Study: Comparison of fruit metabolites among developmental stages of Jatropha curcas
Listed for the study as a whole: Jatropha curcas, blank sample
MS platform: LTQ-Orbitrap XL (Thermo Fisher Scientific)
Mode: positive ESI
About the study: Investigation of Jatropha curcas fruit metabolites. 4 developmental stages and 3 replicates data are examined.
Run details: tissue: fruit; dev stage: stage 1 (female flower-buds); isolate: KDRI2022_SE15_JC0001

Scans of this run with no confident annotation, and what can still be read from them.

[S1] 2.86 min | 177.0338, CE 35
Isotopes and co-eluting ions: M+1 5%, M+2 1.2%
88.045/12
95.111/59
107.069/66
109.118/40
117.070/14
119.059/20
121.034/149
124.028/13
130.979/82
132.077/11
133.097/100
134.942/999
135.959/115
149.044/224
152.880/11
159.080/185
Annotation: Likely inorganic or metal-containing ion. This scan alone may not settle the call.

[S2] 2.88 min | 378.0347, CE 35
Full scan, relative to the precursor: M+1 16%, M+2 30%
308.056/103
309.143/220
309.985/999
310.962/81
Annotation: Likely inorganic or metal-containing ion.

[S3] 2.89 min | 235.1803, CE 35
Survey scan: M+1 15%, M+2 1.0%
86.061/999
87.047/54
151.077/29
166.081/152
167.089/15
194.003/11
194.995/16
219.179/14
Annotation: Ion formula probably C14H23N2O+. This scan alone may not settle the call.
Fragment ions: 86.061 = C4H8NO+

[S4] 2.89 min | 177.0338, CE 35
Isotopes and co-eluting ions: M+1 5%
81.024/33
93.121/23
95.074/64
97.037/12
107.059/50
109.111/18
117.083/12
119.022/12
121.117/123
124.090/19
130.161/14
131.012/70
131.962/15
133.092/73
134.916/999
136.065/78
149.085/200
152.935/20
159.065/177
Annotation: Likely inorganic or metal-containing ion. This scan alone may not settle the call.

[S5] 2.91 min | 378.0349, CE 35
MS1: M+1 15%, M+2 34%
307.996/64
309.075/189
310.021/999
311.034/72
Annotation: Likely inorganic or metal-containing ion. This scan alone may not settle the call.

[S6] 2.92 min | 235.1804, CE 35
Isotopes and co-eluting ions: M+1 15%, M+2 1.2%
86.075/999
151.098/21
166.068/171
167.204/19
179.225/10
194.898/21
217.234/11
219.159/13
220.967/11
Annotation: Ion formula probably C14H23N2O+. Much of the strong signal is not assigned to this ion.

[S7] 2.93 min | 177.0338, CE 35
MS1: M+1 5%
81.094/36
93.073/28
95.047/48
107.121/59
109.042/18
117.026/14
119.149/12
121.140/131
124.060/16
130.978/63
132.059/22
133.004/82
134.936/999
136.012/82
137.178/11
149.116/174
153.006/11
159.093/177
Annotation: Likely inorganic or metal-containing ion. This scan alone may not settle the call.

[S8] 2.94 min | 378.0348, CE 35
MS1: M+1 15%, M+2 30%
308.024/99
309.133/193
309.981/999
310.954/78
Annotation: Likely inorganic or metal-containing ion. This scan alone may not settle the call.

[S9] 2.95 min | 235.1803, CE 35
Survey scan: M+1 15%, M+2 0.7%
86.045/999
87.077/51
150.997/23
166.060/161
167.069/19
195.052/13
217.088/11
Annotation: Ion formula probably C14H23N2O+. Much of the strong signal is not assigned to this ion.

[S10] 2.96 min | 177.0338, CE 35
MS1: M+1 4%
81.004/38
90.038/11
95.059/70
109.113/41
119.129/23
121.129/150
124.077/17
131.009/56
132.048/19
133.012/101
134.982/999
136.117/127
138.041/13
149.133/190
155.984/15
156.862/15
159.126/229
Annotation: Likely inorganic or metal-containing ion. This scan alone may not settle the call.

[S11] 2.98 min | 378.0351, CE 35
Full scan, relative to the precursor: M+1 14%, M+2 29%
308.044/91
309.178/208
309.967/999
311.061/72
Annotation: Likely inorganic or metal-containing ion. This scan alone may not settle the call.

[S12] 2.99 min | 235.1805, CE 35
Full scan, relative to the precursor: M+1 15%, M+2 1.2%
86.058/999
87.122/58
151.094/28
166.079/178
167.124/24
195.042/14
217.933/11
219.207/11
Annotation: Ion formula probably C14H23N2O+. This scan alone may not settle the call. Much of the strong signal is not assigned to this ion.

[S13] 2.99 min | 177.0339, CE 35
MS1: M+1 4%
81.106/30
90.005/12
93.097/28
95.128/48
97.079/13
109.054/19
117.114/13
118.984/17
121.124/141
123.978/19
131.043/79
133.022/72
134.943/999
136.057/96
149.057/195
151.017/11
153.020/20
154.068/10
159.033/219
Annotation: Likely inorganic or metal-containing ion. This scan alone may not settle the call.

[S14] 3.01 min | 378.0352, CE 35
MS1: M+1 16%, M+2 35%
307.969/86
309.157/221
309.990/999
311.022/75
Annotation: Likely inorganic or metal-containing ion.

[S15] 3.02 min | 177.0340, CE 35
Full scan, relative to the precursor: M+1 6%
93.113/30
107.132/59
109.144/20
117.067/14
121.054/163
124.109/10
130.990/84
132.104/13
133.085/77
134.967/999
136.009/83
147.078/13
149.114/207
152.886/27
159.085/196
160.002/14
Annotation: Likely inorganic or metal-containing ion. This scan alone may not settle the call.
